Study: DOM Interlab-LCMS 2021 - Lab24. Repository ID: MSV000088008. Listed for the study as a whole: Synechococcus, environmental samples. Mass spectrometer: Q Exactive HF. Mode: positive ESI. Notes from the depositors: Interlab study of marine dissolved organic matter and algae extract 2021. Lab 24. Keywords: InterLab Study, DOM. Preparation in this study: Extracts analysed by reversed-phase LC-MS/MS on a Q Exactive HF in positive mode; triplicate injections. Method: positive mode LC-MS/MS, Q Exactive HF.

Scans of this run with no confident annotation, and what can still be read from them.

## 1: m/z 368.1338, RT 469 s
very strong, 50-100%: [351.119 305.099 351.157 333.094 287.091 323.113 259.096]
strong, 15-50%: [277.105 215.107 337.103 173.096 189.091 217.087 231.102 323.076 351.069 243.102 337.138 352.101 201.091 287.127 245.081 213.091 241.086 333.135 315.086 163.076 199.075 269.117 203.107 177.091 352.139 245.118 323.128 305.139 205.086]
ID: Ion formula probably C17H22NO8+.
Annotated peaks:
- m/z 323.113 C16H19O7+ loss of CH3NO
- m/z 323.076 C15H15O8+ loss of C2H7N
- m/z 315.086 C17H15O6+ loss of 2 H2O + NH3
- m/z 259.096 C15H15O4+
- m/z 245.118 C15H17O3+
- m/z 245.081 C14H13O4+
- m/z 243.102 C15H15O3+
- m/z 241.086 C15H13O3+
- m/z 231.102 C14H15O3+
- m/z 217.087 C13H13O3+
- m/z 215.107 C14H15O2+
- m/z 213.091 C14H13O2+
- m/z 205.086 C12H13O3+
- m/z 203.107 C13H15O2+
- m/z 201.091 C13H13O2+
- m/z 199.075 C13H11O2+
- m/z 189.091 C12H13O2+
- m/z 177.091 C11H13O2+
- m/z 173.096 C12H13O+
- m/z 163.076 C10H11O2+

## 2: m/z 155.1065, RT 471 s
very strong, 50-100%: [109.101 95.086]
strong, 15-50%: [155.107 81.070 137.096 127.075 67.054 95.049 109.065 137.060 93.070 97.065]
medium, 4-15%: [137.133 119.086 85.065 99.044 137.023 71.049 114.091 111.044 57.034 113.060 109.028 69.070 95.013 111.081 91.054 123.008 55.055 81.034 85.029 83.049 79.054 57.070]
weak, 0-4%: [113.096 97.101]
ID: Ion C9H15O2+, likely [M+H]+ of C9H14O2; structure open.
Chance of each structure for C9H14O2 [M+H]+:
- 5-pent-1-enyloxolan-2-one, CCCC=CC1CCC(=O)O1 (0.18)
- other (0.82)
Annotated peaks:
- m/z 155.107 C9H15O2+ (precursor)
- m/z 137.096 C9H13O+ loss of H2O
- m/z 127.075 C7H11O2+ loss of C2H4
- m/z 119.086 C9H11+ loss of 2 H2O
- m/z 113.060 C6H9O2+ loss of C3H6
- m/z 111.081 C7H11O+ loss of C2H4O
- m/z 111.044 C6H7O2+ loss of C3H8
- m/z 109.101 C8H13+ loss of CH2O2
- m/z 109.065 C7H9O+ loss of C2H6O
- m/z 99.044 C5H7O2+ loss of C4H8
- m/z 97.065 C6H9O+ loss of C3H6O
- m/z 95.086 C7H11+ loss of C2H4O2
- m/z 95.049 C6H7O+ loss of C3H8O
- m/z 93.070 C7H9+ loss of C2H6O2
- m/z 91.054 C7H7+ loss of C2H8O2
- m/z 85.065 C5H9O+ loss of C4H6O
- m/z 85.029 C4H5O2+ loss of C5H10
- m/z 83.049 C5H7O+ loss of C4H8O
- m/z 81.070 C6H9+ loss of C3H6O2
- m/z 81.034 C5H5O+ loss of C4H10O
- m/z 79.054 C6H7+ loss of C3H8O2
- m/z 71.049 C4H7O+ loss of C5H8O
- m/z 69.070 C5H9+ loss of C4H6O2
- m/z 67.054 C5H7+ loss of C4H8O2
- m/z 57.070 C4H9+ loss of C5H6O2
- m/z 57.034 C3H5O+ loss of C6H10O
- m/z 55.055 C4H7+

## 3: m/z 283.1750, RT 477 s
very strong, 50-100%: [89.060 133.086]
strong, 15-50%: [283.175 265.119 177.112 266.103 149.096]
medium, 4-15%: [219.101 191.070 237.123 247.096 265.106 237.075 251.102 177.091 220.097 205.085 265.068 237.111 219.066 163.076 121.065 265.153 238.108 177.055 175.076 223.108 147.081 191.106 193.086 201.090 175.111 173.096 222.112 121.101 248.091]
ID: [M+H]+ of C12H26O7; best candidate, uncertain: Hexaethylene glycol, OCCOCCOCCOCCOCCOCCO. Class: Organooxygen compounds.
Chance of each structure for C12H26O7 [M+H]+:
- Hexaethylene glycol, OCCOCCOCCOCCOCCOCCO (0.56)
- other (0.44)
Annotated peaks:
- m/z 283.175 C12H27O7+ (precursor)
- m/z 177.112 C8H17O4+
- m/z 149.096 C10H13O+
- m/z 147.081 C10H11O+
- m/z 133.086 C6H13O3+
- m/z 121.101 C9H13+
- m/z 121.065 C8H9O+
- m/z 89.060 C4H9O2+

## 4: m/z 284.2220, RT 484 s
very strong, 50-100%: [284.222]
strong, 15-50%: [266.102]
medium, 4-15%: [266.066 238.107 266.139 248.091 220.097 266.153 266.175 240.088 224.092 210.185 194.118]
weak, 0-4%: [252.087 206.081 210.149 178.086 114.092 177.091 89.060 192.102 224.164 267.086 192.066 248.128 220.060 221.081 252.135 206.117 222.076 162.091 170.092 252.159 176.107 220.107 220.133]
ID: Small ions: 114.092 C6H12NO+, 89.060 C4H9O2+.

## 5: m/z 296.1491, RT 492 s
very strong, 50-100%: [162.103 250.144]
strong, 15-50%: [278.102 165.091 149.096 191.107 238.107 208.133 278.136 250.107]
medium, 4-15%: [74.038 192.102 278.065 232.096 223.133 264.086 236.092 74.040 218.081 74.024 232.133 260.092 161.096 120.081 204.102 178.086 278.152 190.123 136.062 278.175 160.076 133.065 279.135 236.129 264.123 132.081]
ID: Ion C15H22NO5+, likely [M+H]+ of C15H21NO5; structure open.
Annotated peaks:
- m/z 264.123 C14H18NO4+ loss of CH4O
- m/z 250.144 C14H20NO3+ loss of CH2O2
- m/z 250.107 C13H16NO4+ loss of C2H6O
- m/z 238.107 C12H16NO4+ loss of C3H6O
- m/z 236.129 C13H18NO3+ loss of C2H4O2
- m/z 236.092 C12H14NO4+ loss of C3H8O
- m/z 232.133 C14H18NO2+ loss of CH2O2 + H2O
- m/z 232.096 C13H14NO3+ loss of C2H8O2
- m/z 223.133 C13H19O3+ loss of C2H3NO2
- m/z 218.081 C12H12NO3+ loss of C3H10O2
- m/z 208.133 C12H18NO2+ loss of C3H4O3
- m/z 204.102 C12H14NO2+ loss of C3H8O3
- m/z 192.102 C11H14NO2+
- m/z 191.107 C12H15O2+
- m/z 190.123 C12H16NO+
- m/z 178.086 C10H12NO2+
- m/z 165.091 C10H13O2+
- m/z 161.096 C11H13O+
- m/z 160.076 C10H10NO+
- m/z 149.096 C10H13O+
- m/z 133.065 C9H9O+
- m/z 132.081 C9H10N+
- m/z 120.081 C8H10N+
- m/z 74.024 C2H4NO2+

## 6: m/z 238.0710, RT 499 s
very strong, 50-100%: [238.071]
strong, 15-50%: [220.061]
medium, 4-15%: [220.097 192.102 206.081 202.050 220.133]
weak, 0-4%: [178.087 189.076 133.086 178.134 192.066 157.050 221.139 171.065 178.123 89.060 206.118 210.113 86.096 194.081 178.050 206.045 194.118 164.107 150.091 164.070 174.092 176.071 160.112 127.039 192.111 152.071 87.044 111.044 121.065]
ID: Ion formula probably C11H12NO5+.

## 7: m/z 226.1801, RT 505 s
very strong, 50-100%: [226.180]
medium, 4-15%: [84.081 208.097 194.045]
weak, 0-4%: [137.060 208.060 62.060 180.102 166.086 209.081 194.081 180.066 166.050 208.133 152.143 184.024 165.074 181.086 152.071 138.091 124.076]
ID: Ion formula probably C13H24NO2+.

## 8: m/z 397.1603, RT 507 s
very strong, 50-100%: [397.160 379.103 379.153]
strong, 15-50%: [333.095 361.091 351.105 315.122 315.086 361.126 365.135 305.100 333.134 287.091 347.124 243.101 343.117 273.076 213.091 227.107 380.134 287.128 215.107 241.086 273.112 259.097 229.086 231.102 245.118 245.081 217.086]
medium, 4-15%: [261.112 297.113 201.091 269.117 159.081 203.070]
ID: Probably not a sample metabolite as such: calcium adduct ion, CaC12H32NO9Na+.
